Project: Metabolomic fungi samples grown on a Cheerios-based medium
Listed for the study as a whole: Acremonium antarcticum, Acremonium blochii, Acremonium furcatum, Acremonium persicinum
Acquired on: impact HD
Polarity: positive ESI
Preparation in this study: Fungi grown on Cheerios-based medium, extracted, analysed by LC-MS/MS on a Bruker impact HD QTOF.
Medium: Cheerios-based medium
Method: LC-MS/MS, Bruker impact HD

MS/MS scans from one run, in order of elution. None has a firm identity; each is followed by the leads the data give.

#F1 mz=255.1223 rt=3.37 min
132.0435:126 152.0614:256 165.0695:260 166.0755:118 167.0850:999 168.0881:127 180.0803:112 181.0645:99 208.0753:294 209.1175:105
Ion formula C13H19O5+; adduct and structure open. This scan alone may not settle the call.

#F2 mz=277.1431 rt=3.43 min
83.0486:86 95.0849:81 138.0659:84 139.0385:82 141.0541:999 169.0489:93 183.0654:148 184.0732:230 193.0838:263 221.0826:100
C16H21O4+; most likely C16H20O4 as [M+H]+. No structure assigned. Estimated probability 0.72.

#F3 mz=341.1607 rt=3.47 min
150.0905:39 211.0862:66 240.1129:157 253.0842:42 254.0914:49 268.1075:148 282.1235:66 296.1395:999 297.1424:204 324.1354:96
Ion formula C18H21N4O3+; adduct and structure open.

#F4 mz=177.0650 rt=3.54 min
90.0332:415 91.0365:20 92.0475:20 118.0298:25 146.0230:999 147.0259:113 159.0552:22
Mass differences fit CH5N to 146.0230. [M+H]+ of C9H8N2O2; best candidate, uncertain: 3-methyl-1H-quinazoline-2,4-dione, Cn1c(=O)[nH]c2ccccc2c1=O. Estimated probability 0.64.
Chance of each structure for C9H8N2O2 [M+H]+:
- 3-methyl-1H-quinazoline-2,4-dione, Cn1c(=O)[nH]c2ccccc2c1=O 0.64
- something else 0.36

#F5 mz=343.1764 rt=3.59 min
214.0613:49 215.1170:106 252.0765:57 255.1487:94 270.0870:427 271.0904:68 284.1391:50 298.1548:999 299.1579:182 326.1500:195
Mass differences fit CH3NO to 298.1548. Tentatively Polonimide C, CC(C)CC1NC(=O)C(CCC(N)=O)n2c1nc1ccccc1c2=O or a related isomer (C18H22N4O3, [M+H]+). Likely class: Diazanaphthalenes. Estimated probability 0.51.
Chance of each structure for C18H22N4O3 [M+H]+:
- Polonimide C, CC(C)CC1NC(=O)C(CCC(N)=O)n2c1nc1ccccc1c2=O 0.41
- CCC(C)C1NC(=O)C(CCC(N)=O)n2c1nc1ccccc1c2=O 0.21
- something else 0.38

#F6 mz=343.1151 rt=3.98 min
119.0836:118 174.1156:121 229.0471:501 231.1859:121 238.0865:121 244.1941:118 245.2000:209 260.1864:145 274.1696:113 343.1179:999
No annotation.

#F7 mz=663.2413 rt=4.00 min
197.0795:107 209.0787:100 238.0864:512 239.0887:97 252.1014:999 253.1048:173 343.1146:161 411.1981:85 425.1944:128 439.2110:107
Ion formula probably C34H40NaO12+. This scan alone may not settle the call.

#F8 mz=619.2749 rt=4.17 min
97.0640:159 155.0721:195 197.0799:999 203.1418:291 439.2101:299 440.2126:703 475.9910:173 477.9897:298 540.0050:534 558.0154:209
Mass differences fit C6H12O6 to 439.2101. Fragments with one fitting formula: 97.0640 C6H9O+.

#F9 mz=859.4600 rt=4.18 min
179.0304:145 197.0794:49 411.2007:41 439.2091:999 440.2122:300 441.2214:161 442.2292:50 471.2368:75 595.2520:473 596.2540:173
C48H68NaO12+; most likely C24H34O6 as [2M+Na]+. No structure assigned. Likely class: Pyrans. This ion alone may not settle the call. Estimated probability 0.77.

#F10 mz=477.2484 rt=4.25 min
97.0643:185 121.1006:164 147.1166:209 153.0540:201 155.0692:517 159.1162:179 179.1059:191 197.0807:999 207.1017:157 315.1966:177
C26H37O8+; most likely C26H36O8 as [M+H]+. No structure assigned. Estimated probability 0.89.

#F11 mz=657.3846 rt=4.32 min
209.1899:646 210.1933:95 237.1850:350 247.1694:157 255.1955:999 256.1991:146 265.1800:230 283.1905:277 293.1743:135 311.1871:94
Ion formula C34H57O12+; adduct and structure open.

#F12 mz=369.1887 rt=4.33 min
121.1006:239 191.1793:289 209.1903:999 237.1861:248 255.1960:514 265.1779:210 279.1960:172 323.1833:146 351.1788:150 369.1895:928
Mass differences fit CH2O2 to 323.1833. Fragments with one fitting formula: 121.1006 C9H13+.

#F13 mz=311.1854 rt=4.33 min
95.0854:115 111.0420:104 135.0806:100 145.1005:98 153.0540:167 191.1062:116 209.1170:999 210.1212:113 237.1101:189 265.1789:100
Mass differences fit CH2O2 to 265.1789. Ion formula probably C17H27O5+. This scan alone may not settle the call. Estimated probability 0.83.
Chance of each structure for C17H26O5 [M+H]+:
- Botrydial, CC(=O)OC1CC(C)C(C=O)C2(O)C1C(C)(C)CC2(C)C=O 0.17
- something else 0.83

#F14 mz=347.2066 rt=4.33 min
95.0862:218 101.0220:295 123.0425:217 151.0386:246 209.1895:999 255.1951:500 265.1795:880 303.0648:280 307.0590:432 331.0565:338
Ion formula probably C17H31O7+. This ion alone may not settle the call.

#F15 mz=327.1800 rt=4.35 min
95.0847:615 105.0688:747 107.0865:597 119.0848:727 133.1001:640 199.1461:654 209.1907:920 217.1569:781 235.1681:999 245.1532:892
C17H27O6+; most likely C17H26O6 as [M+H]+. No structure assigned. Estimated probability 0.82.
Chance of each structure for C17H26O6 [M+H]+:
- 2-(1-carboxyundec-10-enyl)-5-oxooxolane-2-carboxylic acid, C=CCCCCCCCCC(C(=O)O)C1(C(=O)O)CCC(=O)O1 0.29
- CCCCCCC1C=CC(C(C)C(=O)O)C(C(=O)O)C1C(=O)O 0.04
- CCCCCCC1C=CC(CCC(=O)O)C(C(=O)O)C1C(=O)O 0.03
- something else 0.64

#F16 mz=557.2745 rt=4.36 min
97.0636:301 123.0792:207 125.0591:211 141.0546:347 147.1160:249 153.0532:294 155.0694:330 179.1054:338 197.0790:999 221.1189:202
Fragments with one fitting formula: 155.0694 C8H11O3+, 147.1160 C11H15+, 125.0591 C7H9O2+.

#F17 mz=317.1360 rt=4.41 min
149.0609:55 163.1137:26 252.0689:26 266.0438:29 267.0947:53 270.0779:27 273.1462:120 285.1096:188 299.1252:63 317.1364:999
Mass differences fit H2O to 299.1252, CH4O to 285.1096, CO2 to 273.1462. C16H22NaO5+; most likely C16H22O5 as [M+Na]+. No structure assigned.

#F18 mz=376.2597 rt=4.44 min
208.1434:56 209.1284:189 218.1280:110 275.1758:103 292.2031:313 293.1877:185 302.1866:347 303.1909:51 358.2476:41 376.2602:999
Mass differences fit H2O to 358.2476. Likely CC(C)(C)C(=O)Nc1cc(NC(=O)C(C)(C)C)cc(NC(=O)C(C)(C)C)c1 (C21H33N3O3, [M+H]+). Likely class: Benzene and substituted derivatives. Estimated probability 0.71.
Chance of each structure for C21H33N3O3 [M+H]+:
- CC(C)(C)C(=O)Nc1cc(NC(=O)C(C)(C)C)cc(NC(=O)C(C)(C)C)c1 0.71
- something else 0.29

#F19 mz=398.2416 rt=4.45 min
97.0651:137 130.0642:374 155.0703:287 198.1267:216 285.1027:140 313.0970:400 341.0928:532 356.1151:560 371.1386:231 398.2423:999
Fragments with one fitting formula: 130.0642 C9H8N+. Often a marker: 130.0642 (indole methylene); isomers are possible.

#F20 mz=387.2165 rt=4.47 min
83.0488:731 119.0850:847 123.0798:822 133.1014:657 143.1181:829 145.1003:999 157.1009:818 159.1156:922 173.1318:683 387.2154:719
C23H31O5+; most likely C23H30O5 as [M+H]+. No structure assigned. Estimated probability 0.83.
Chance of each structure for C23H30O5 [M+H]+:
- Nordeoxyverrucosidin, COc1cc(=O)oc(C(C)=CC(C)=CC(C)=CC2(C)OC(C)C3(C)OC23)c1C 0.20
- CC(=CC(C)=CC1(C)OC(C)C2(C)OC12)C=C(C)c1oc(=O)c(C)c(O)c1C (in silico) 0.13
- something else 0.67

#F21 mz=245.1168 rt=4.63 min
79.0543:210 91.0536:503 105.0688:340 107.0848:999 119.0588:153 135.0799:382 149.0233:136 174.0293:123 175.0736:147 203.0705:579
C15H17O3+; most likely C15H16O3 as [M+H]+. No structure assigned. Estimated probability 0.82.

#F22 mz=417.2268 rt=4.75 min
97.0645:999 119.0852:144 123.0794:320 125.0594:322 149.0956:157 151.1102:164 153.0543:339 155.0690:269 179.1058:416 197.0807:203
C24H33O6+; most likely C24H32O6 as [M+H]+. No structure assigned. Estimated probability 0.74.
Chance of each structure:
- Verrucosidin, COc1c(C)c(C2(C)OC2C(C)=CC(C)=CC2(C)OC(C)C3(C)OC23)oc(=O)c1C as [M+H]+ 0.14
- Penicyrone B, COc1c(C)c(C(C)(O)C=C(C)C(O)C(C)=CC2(C)OC(C)C3(C)OC23)oc(=O)c1C as [M+H-H2O]+ 0.12
- COc1c(C)c(C(C)=CC2(C)OC2C(C)=CC2(C)OC(C)C3(C)OC23)oc(=O)c1C as [M+H]+ (in silico) 0.04
- Verrucosidinol, COc1c(C)c(C(C)(O)C(O)C(C)=CC(C)=CC2(C)OC(C)C3(C)OC23)oc(=O)c1C as [M+H-H2O]+ 0.03
- something else 0.67

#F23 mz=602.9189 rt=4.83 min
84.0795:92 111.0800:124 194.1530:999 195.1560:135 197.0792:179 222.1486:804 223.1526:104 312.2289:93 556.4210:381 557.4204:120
Fragments with one fitting formula: 111.0800 C7H11O+.

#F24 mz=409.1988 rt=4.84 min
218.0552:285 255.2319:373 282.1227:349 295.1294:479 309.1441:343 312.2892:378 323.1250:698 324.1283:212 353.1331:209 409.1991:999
Ion formula C23H30NaO5+; adduct and structure open. This ion alone may not settle the call.

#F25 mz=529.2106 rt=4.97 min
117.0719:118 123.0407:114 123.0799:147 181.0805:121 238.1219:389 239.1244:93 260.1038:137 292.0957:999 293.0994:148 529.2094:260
Likely Asperphenamate, O=C(NC(COC(=O)C(Cc1ccccc1)NC(=O)c1ccccc1)Cc1ccccc1)c1ccccc1 (C32H30N2O4, [M+Na]+). Estimated probability 0.83.
Chance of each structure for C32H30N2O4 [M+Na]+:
- Asperphenamate, O=C(NC(COC(=O)C(Cc1ccccc1)NC(=O)c1ccccc1)Cc1ccccc1)c1ccccc1 0.83
- something else 0.17

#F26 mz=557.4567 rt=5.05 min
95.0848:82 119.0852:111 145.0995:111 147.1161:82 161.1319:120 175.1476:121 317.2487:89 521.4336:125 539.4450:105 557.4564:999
Mass differences fit H2O to 539.4450, 2 H2O to 521.4336. Ion formula probably C36H61O4+. Estimated probability 0.81.

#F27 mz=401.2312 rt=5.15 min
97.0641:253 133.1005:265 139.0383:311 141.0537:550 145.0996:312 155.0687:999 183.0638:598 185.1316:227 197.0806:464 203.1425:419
Ion formula probably C24H33O5+. Estimated probability 0.53.

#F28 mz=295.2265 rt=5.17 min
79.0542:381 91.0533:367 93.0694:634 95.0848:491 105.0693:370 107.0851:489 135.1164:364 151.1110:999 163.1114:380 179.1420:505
C18H31O3+; most likely C18H30O3 as [M+H]+. No structure assigned. Estimated probability 0.82.

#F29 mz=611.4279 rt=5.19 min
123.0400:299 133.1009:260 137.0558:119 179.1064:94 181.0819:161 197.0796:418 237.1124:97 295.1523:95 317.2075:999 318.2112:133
Tentatively the lipid FA 18:3;O (C18H30O3, [2M+Na]+). This ion alone may not settle the call. Estimated probability 0.52.

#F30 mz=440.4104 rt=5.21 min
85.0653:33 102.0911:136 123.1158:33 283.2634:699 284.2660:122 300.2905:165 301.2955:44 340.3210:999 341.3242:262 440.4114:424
C27H54NO3+; most likely C27H53NO3 as [M+H]+. No structure assigned.
